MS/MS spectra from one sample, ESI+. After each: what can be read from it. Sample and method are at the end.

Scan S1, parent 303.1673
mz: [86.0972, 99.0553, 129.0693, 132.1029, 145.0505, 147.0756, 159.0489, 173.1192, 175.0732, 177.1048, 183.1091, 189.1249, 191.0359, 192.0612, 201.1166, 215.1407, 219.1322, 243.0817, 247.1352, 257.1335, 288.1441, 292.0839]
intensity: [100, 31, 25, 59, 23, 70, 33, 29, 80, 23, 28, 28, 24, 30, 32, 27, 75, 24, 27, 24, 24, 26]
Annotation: Low-mass fragments fit 86.0972 C5H12N+. Possible markers: 86.0972 (leucine or isoleucine immonium). No confident formula. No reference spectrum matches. Retention time: 47 s.

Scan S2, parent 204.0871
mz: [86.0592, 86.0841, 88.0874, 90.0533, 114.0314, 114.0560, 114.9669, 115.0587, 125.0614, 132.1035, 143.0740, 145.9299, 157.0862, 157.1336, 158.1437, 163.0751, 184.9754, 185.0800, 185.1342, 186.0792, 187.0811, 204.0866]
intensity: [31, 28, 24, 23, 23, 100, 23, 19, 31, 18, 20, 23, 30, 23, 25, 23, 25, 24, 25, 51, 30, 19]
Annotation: Ion formula probably C8H14NO5+. Retention time: 48 s.

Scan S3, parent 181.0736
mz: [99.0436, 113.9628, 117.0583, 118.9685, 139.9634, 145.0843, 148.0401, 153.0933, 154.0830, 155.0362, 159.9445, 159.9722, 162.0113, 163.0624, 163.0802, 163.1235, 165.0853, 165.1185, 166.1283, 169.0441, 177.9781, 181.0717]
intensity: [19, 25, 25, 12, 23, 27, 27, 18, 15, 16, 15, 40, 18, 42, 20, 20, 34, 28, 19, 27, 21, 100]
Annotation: Ion formula probably C7H9N4O2+. A better scan would help confirm this. Some main peaks are unassigned, so the spectrum may be mixed. Retention time: 50 s.

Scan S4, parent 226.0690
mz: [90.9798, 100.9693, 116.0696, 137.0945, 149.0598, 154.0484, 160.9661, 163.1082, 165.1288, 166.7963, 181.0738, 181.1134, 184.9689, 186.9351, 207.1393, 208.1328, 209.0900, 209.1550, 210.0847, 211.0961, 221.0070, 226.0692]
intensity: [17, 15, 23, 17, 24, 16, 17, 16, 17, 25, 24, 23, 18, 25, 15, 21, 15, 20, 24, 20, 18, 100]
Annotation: Ion formula probably C8H13NNaO5+. This ion alone may not settle the call. Some main peaks are unassigned, so the spectrum may be mixed. Retention time: 51 s.

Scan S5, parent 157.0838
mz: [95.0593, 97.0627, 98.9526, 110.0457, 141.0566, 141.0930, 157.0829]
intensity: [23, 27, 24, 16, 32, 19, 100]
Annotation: Ion formula probably C6H14NaO3+. A better scan would help confirm this. Retention time: 54 s.

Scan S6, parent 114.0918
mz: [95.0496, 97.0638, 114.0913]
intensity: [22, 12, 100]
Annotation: The ion is C6H12NO+. Retention time: 55 s.

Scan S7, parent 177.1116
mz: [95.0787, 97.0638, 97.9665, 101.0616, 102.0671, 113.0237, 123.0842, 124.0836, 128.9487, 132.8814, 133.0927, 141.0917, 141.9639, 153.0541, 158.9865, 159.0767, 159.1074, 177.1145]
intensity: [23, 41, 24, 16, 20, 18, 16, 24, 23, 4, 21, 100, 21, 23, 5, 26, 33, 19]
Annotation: The ion is C8H17O4+. A better scan would help confirm this. Retention time: 55 s.

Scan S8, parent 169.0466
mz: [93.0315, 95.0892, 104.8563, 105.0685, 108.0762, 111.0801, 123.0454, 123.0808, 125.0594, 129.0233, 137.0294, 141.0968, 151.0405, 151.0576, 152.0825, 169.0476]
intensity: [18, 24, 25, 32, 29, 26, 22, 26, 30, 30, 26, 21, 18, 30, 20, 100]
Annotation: The ion is C6H10NaO4+. This ion alone may not settle the call. Retention time: 64 s.

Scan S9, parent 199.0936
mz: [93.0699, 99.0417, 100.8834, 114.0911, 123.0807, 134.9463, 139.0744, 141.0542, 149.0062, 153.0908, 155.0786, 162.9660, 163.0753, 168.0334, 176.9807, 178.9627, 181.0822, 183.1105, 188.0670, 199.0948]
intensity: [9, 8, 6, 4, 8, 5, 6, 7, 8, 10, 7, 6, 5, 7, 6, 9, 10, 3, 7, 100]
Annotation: The ion is C8H16NaO4+. This ion alone may not settle the call. Retention time: 65 s.

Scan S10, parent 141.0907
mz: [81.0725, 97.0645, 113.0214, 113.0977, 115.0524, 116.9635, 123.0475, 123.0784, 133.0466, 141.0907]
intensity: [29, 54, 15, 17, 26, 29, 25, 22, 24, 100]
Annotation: Ion formula probably C8H13O2+. Retention time: 67 s.

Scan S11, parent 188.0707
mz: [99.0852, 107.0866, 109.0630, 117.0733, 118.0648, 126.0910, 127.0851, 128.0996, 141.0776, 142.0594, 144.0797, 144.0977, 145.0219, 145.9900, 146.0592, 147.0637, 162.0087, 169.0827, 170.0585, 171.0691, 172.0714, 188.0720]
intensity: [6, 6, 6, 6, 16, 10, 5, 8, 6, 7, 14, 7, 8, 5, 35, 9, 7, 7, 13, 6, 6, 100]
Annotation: The ion is C11H10NO2+. Retention time: 68 s.

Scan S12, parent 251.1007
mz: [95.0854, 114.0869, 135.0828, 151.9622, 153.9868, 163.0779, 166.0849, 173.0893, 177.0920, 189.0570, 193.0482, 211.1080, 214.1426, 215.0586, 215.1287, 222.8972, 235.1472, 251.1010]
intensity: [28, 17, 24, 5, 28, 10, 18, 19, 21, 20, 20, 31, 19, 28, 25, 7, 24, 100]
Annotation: The ion is C10H16N2NaO4+. This ion alone may not settle the call. Retention time: 69 s.

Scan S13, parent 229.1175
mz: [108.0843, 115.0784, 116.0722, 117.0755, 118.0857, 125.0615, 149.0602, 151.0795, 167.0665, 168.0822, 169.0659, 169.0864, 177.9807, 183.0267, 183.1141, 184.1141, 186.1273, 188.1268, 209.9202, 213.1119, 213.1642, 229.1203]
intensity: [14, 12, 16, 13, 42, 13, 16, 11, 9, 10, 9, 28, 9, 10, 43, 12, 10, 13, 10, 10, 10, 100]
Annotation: Ion formula probably C10H17N2O4+. Retention time: 75 s.

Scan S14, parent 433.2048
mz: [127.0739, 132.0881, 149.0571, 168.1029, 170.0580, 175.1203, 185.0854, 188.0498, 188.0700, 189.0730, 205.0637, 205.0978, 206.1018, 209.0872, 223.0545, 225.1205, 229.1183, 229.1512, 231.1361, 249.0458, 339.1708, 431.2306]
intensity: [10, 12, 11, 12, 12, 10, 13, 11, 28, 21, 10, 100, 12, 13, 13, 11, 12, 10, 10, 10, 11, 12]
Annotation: C21H29N4O6+; most likely C21H28N4O6 as [M+H]+. No structure assigned. A better scan would help confirm this. Retention time: 75 s.
Annotated peaks: 339.1708 = C20H23N2O3+; 229.1183 = C10H17N2O4+; 225.1205 = C6H17N4O5+; 209.0872 = C5H13N4O5+; 205.0978 = C11H13N2O2+; 205.0637 = C15H9O+; 188.0700 = C11H10NO2+; 168.1029 = C9H14NO2+; 149.0571 = C4H9N2O4+

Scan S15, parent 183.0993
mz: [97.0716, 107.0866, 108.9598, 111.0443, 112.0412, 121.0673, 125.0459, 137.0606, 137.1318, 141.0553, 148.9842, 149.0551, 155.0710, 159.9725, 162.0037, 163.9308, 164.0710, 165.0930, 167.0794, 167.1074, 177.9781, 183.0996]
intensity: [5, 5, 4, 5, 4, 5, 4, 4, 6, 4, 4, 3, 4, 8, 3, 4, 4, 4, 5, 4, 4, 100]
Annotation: Ion formula probably C10H15O3+. A better scan would help confirm this. Retention time: 76 s.

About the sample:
Sample origin: Homo sapiens
MS platform: maXis
Material: skin swab, lower back
Method: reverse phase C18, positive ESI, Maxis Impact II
Time: Week 9
Clinical group: healthy
Dataset: Lululemon clothes study
Keywords: clothes, beauty
